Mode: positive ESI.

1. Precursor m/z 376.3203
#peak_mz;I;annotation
357.2771;999;
376.3181;755;C24H42NO2+ precursor
284.2576;535;
91.0524;472;C7H7+
135.1148;451;C10H15+
358.2803;440;
161.1297;404;C12H17+
284.2942;383;
175.1464;368;C13H19+
147.1146;362;C11H15+
195.1349;317;C12H19O2+
133.0989;305;C10H13+
149.1301;285;C11H17+
201.1618;255;C15H21+
215.1774;232;C16H23+
193.1190;231;C12H17O2+
121.0991;212;C9H13+
95.0837;204;C7H11+
247.1680;187;C16H23O2+
107.0839;177;C8H11+
163.1453;176;C12H19+
275.1980;162;C18H27O2+
119.0837;149;C9H11+
181.1212;146;C11H17O2+
189.1614;143;C14H21+
285.2621;138;
159.1151;137;C12H15+
177.1244;135;C12H17O+
Call: Likely formula C24H42NO2 ([M]+, ion C24H42NO2+). (p = 0.78). It comes off at 348 s.

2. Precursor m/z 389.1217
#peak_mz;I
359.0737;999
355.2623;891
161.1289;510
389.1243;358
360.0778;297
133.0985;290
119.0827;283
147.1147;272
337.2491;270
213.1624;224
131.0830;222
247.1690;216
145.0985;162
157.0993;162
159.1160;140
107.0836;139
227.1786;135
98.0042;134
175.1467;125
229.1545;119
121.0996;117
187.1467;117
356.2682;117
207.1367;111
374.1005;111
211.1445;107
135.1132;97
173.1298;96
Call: Fragments with one fitting formula: 159.1160 C12H15+, 157.0993 C12H13+, 147.1147 C11H15+, 121.0996 C9H13+, 107.0836 C8H11+. No confident formula. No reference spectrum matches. It comes off at 286 s.

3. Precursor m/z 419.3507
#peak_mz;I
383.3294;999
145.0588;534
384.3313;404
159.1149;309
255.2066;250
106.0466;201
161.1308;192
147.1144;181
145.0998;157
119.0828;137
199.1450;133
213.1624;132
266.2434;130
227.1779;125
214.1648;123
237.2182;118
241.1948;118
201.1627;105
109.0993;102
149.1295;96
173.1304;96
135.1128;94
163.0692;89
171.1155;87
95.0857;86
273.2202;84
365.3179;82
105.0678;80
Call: The ion is C27H47O3+. Another ion of the same compound would help confirm this. It comes off at 370 s.

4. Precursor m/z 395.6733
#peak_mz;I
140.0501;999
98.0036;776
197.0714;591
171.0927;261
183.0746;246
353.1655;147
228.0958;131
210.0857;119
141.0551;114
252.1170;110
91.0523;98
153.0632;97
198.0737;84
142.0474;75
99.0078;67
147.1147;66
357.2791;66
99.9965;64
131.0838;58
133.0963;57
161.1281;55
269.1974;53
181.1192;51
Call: Fragments with one fitting formula: 147.1147 C11H15+, 131.0838 C10H11+. No confident formula. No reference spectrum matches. It comes off at 348 s.

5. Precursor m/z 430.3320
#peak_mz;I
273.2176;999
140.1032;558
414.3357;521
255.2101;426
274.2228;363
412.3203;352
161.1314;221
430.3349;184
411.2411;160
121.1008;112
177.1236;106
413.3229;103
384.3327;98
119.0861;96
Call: Precursor loses H2O to 412.3203. Fragments with one fitting formula: 161.1314 C12H17+, 121.1008 C9H13+. No confident formula. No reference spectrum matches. It comes off at 289 s.

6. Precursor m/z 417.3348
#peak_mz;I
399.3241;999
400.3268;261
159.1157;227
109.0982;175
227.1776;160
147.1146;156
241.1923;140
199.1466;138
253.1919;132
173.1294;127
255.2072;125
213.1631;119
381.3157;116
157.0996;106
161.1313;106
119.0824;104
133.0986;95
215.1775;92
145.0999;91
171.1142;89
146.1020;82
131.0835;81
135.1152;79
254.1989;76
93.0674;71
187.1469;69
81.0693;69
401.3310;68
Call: Likely formula C27H48O5 ([M+H-2H2O]+, ion C27H45O3+). It comes off at 316 s.

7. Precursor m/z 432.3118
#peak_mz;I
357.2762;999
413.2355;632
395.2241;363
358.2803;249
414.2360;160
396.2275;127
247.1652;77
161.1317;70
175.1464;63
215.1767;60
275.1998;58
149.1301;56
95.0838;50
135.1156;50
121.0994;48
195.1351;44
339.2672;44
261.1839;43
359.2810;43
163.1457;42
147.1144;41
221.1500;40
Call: Ion formula probably C26H42NO4+. It comes off at 352 s.

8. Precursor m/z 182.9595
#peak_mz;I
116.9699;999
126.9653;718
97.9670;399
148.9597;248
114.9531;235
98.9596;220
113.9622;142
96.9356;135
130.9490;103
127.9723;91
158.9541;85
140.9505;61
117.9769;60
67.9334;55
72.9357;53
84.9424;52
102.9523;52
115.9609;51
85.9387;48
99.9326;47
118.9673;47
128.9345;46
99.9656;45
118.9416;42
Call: Reads as inorganic or metal-containing ion. (p = 0.80). It comes off at 733 s.

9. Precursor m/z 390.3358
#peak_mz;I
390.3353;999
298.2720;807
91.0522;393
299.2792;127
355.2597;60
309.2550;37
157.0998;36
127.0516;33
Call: Tentative formulas, best first: C25H44NO2+ 0.82. Top candidate: [M+H]+ of C25H43NO2. If C25H44NO2+: assigned ions: 309.2550 C23H33+, 298.2720 C18H36NO2+, 157.0998 C12H13+, 91.0522 C7H7+. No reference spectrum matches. It comes off at 340 s.

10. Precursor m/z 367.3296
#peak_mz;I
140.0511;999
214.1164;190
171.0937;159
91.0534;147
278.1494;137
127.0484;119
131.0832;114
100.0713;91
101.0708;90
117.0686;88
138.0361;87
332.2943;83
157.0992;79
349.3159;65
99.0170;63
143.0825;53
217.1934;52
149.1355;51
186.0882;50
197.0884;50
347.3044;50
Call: Fragments with one fitting formula: 157.0992 C12H13+, 127.0484 C5H7N2O2+, 117.0686 C9H9+, 101.0708 C4H9N2O+, 99.0170 C3H3N2O2+, 91.0534 C7H7+. No confident formula. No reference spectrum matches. It comes off at 302 s.

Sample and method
Sample origin: Homo sapiens
MS platform: maXis
Preparation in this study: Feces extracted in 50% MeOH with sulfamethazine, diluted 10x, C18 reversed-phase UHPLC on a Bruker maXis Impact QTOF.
Run details: extract: 50% methanol; material: feces; method: C18 RP-UHPLC, Bruker maXis Impact; clinical group: HIV infection with opioid and methamphetamine addiction; treatment: no buffer
Title: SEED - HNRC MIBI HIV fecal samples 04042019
